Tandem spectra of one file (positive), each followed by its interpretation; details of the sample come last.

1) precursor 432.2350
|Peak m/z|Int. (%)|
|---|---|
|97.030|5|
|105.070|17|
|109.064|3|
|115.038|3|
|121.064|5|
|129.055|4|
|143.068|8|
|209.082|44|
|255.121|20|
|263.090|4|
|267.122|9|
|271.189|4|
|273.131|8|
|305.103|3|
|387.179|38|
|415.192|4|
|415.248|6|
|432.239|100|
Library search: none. No confident formula. Precursor loses C2H7N to 387.179. By mass alone: 129.055 C6H9O3+, 115.038 C5H7O3+, 105.070 C8H9+. Retention 0.5 min.

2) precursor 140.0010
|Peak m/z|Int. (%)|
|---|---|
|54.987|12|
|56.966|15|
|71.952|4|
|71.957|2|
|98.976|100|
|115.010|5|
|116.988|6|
Likely inorganic or metal-containing ion. (p = 0.80). Retention 0.9 min.

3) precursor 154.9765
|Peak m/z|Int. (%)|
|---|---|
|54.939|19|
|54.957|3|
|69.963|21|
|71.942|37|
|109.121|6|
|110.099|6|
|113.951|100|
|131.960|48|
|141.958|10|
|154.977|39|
Likely inorganic or metal-containing ion. (p = 0.80). Retention 0.9 min.

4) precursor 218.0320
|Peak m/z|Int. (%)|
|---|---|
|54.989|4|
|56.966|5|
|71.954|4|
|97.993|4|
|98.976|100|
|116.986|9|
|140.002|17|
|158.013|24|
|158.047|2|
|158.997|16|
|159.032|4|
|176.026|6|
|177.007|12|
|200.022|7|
Probably not a sample metabolite as such: calcium adduct ion, CaC6H12NO5+. (p = 0.62). Retention 0.9 min.

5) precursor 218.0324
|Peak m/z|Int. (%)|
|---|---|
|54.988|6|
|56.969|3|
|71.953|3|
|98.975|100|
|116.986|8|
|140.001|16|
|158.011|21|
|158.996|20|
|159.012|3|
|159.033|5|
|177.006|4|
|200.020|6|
Probably not a sample metabolite as such: calcium adduct ion, CaC6H12NO5+. (p = 0.62). Retention 1.1 min.

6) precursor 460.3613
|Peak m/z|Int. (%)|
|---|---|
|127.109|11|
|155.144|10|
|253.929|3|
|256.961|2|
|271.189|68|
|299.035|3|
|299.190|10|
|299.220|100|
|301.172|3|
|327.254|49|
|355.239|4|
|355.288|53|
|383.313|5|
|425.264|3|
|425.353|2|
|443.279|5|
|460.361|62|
Best ion formula, uncertain: C23H51NNaO6+. This ion alone may not settle the call. (p = 0.70). Retention 1.3 min.
Peak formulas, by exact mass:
  271.189: C13H28NaO4+
  299.220: C15H32NaO4+
  383.313: C21H44NaO4+
  460.361: C23H51NNaO6+ precursor

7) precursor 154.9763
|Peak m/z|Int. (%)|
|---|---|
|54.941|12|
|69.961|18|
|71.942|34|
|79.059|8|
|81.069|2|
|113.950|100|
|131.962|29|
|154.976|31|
Likely inorganic or metal-containing ion. (p = 0.80). Retention 1.3 min.

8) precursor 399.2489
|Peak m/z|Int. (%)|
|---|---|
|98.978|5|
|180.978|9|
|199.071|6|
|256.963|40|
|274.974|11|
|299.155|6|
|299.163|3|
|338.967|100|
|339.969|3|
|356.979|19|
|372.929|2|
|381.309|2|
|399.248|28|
Best ion formula, uncertain: C18H40O7P+. Some main peaks are unassigned, so the spectrum may be mixed. Retention 1.4 min.

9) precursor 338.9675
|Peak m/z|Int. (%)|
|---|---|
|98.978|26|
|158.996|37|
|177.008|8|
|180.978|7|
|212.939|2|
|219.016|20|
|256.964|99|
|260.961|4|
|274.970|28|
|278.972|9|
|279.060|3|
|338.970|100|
Likely inorganic or metal-containing ion. (p = 0.80). Retention 2.2 min.

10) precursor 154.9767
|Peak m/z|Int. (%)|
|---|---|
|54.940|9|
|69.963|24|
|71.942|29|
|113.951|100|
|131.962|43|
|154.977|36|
Likely inorganic or metal-containing ion. (p = 0.80). Retention 2.2 min.

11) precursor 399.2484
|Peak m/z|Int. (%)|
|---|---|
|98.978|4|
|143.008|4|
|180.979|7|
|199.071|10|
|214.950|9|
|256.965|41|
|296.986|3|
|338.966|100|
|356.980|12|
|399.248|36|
Best ion formula, uncertain: C18H40O7P+. Some main peaks are unassigned, so the spectrum may be mixed. Retention 2.2 min.

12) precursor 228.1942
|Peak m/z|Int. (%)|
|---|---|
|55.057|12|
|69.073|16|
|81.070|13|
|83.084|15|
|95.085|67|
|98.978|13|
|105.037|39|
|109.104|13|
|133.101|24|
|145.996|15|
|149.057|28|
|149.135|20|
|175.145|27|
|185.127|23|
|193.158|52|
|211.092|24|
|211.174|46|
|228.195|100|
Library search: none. No confident formula. Precursor loses H2O + NH3 to 193.158. By mass alone: 95.085 C7H11+, 81.070 C6H9+. Retention 2.3 min.

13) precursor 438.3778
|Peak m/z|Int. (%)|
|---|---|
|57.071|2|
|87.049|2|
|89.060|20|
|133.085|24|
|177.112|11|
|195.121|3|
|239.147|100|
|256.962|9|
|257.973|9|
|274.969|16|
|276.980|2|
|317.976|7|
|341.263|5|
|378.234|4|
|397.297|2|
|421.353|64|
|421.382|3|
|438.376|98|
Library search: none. No confident formula. Precursor loses NH3 to 421.353. By mass alone: 89.060 C4H9O2+. Commonly read as 89.060 (polyethylene glycol unit), though other structures fit. Retention 2.3 min.

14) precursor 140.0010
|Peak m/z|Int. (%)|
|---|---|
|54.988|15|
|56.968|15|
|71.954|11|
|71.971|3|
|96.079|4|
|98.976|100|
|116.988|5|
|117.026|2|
Likely inorganic or metal-containing ion. (p = 0.80). Retention 2.4 min.

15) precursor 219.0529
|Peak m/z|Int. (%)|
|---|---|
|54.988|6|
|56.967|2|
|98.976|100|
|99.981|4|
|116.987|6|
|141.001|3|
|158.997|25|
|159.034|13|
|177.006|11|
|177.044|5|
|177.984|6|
Likely metal adduct ion. (p = 0.60). Retention 2.4 min.

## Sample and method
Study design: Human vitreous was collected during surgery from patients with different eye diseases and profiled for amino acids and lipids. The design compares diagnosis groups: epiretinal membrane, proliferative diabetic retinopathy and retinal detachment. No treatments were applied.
Run details: method: positive mode; material: lipid standards; run type: standard
Study: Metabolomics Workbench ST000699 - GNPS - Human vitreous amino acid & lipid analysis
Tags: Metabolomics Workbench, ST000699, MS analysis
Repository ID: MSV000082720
